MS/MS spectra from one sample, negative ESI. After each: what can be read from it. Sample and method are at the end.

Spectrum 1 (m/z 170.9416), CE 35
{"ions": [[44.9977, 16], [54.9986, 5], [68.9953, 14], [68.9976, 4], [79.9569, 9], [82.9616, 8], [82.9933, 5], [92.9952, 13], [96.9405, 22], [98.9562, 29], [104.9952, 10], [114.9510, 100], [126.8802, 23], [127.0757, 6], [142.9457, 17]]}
Likely inorganic or metal-containing ion. Retention time: 386 s.

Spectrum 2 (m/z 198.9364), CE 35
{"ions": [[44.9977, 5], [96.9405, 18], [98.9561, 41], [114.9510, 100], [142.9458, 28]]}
Likely inorganic or metal-containing ion. Retention time: 387 s.

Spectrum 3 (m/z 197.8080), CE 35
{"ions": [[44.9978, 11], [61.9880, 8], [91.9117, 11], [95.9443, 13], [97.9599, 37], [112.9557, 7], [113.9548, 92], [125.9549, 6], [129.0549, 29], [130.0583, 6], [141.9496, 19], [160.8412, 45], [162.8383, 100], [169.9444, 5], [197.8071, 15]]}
Likely inorganic or metal-containing ion. Retention time: 383 s.

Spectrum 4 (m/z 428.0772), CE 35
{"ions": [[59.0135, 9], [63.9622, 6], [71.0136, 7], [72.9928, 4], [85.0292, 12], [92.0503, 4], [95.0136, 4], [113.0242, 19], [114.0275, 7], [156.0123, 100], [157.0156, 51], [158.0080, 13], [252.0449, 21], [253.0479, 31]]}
Tentatively Cc1cc(N(C2OC(C(=O)O)C(O)C(O)C2O)S(=O)(=O)c2ccc(N)cc2)no1 (C16H19N3O9S, [M-H]-). Retention time: 392 s.
Chance of each structure for C16H19N3O9S [M-H]-: 0.52 Cc1cc(N(C2OC(C(=O)O)C(O)C(O)C2O)S(=O)(=O)c2ccc(N)cc2)no1; 0.48 other
Peak assignments: m/z 59.0135 C2H3O2-; m/z 71.0136 C3H3O2-; m/z 72.9928 C2HO3-; m/z 85.0292 C4H5O2-; m/z 92.0503 C6H6N-; m/z 95.0136 C5H3O2-; m/z 113.0242 C5H5O3-; m/z 156.0123 C6H6NO2S-; m/z 158.0080 C5H4NO5-; m/z 252.0449 C12H12O4S-•

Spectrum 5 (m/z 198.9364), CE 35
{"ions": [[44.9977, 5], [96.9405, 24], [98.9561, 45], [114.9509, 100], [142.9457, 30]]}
Likely inorganic or metal-containing ion. Retention time: 390 s.

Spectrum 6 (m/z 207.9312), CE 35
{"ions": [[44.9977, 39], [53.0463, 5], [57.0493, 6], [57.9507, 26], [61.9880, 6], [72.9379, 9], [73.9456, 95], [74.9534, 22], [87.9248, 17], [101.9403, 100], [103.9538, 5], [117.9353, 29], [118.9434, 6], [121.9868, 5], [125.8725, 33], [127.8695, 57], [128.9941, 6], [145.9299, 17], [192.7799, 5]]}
Likely inorganic or metal-containing ion. Retention time: 389 s.

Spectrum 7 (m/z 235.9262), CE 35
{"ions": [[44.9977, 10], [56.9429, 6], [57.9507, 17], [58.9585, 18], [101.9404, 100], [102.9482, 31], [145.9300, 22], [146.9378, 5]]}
Likely inorganic or metal-containing ion. Retention time: 388 s.

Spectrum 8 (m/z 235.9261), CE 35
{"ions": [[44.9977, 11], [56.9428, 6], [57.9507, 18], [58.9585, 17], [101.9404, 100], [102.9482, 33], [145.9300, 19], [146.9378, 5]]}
Likely inorganic or metal-containing ion. Retention time: 385 s.

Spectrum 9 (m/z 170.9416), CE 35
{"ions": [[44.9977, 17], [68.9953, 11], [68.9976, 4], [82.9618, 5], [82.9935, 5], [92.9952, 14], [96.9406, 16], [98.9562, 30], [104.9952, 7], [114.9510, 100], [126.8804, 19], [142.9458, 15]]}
Likely inorganic or metal-containing ion. Retention time: 389 s.

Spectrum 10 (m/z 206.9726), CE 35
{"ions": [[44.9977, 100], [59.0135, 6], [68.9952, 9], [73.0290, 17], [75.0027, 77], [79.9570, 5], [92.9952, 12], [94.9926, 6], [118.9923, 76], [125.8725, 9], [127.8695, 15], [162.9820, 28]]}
Neutral losses: CO2 to 162.9820. Retention time: 389 s.

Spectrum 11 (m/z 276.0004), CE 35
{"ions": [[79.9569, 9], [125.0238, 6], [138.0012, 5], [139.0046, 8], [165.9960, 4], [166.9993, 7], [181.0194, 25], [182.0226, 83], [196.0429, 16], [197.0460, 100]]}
The ion is C9H10NO5S2-. This scan alone may not settle the call. Retention time: 387 s.

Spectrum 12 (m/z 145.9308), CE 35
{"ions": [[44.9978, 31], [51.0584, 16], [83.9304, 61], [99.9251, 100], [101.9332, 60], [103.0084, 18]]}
Likely inorganic or metal-containing ion. Retention time: 392 s.

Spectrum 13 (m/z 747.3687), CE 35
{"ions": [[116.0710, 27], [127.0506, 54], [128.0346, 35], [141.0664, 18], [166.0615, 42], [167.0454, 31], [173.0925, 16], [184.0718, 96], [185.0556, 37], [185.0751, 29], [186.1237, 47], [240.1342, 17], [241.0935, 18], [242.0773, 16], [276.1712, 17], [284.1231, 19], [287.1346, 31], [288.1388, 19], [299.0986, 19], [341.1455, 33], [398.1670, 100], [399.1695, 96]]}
Ion C34H51N8O11-, likely [M-H]- of C34H52N8O11; structure open. Retention time: 390 s.
Peak assignments: m/z 116.0710 C5H10NO2-; m/z 127.0506 C5H7N2O2-; m/z 128.0346 C5H6NO3-; m/z 141.0664 C6H9N2O2-; m/z 166.0615 C7H8N3O2-; m/z 167.0454 C7H7N2O3-; m/z 173.0925 C7H13N2O3-; m/z 184.0718 C7H10N3O3-; m/z 185.0556 C7H9N2O4-; m/z 186.1237 C8H16N3O2-; m/z 240.1342 C11H18N3O3-; m/z 276.1712 C17H24O3-•; m/z 284.1231 C12H18N3O5-; m/z 287.1346 C11H19N4O5-; m/z 399.1695 C25H23N2O3-

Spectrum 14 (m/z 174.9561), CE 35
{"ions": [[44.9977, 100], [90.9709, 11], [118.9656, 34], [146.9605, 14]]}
Likely inorganic or metal-containing ion. Retention time: 392 s.

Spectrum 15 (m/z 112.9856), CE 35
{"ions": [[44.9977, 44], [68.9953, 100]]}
[M-H]- of C2HF3O2, probably Trifluoroacetic acid, O=C(O)C(F)(F)F. Retention time: 386 s.
Chance of each structure for C2HF3O2 [M-H]-: 0.81 Trifluoroacetic acid, O=C(O)C(F)(F)F; 0.19 other
Peak assignments: m/z 68.9953 CF3- (CO2 lost)

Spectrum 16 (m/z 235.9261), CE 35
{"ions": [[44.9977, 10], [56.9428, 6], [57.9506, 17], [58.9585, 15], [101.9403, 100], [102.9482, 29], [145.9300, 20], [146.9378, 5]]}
Likely inorganic or metal-containing ion. Retention time: 391 s.

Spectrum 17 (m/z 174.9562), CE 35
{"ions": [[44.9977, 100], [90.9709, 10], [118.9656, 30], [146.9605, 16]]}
Likely inorganic or metal-containing ion. Retention time: 385 s.

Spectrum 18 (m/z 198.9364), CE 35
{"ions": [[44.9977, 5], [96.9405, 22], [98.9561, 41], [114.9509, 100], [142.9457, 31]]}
Likely inorganic or metal-containing ion. Retention time: 384 s.

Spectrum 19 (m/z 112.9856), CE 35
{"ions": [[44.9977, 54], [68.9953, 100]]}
[M-H]- of C2HF3O2, probably Trifluoroacetic acid, O=C(O)C(F)(F)F. Retention time: 389 s.
Chance of each structure for C2HF3O2 [M-H]-: 0.81 Trifluoroacetic acid, O=C(O)C(F)(F)F; 0.19 other
Peak assignments: m/z 68.9953 CF3- (CO2 lost)

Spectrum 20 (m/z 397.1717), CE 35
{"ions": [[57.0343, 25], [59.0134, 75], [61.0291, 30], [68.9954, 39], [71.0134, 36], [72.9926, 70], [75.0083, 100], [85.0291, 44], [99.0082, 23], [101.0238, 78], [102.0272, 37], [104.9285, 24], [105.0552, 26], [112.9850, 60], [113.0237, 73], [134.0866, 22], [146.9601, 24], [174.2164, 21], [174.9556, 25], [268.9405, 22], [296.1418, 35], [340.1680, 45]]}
Best ion formula, uncertain: C16H29O11-. Retention time: 391 s.
Peak assignments: m/z 57.0343 C3H5O-; m/z 59.0134 C2H3O2-; m/z 61.0291 C2H5O2-; m/z 71.0134 C3H3O2-; m/z 72.9926 C2HO3-; m/z 75.0083 C2H3O3-; m/z 85.0291 C4H5O2-; m/z 99.0082 C4H3O3-; m/z 101.0238 C4H5O3-; m/z 105.0552 C4H9O3-; m/z 113.0237 C5H5O3-

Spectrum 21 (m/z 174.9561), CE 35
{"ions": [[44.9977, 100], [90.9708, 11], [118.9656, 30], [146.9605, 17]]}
Likely inorganic or metal-containing ion. Retention time: 388 s.

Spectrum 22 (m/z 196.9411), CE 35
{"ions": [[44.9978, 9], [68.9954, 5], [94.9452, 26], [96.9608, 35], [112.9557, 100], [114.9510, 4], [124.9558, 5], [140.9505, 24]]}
Likely inorganic or metal-containing ion. Retention time: 389 s.

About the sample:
Species: Homo sapiens
Instrument: Thermo Orbitrap Fusion Lumos Tribrid
Time: day 28 after CAR T infusion
Treatment: CD19 CAR T cell therapy
Material: bone marrow serum
Method: reversed-phase negative
Clinical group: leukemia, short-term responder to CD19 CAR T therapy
Run details: sample source: Bone marrow serum
Title: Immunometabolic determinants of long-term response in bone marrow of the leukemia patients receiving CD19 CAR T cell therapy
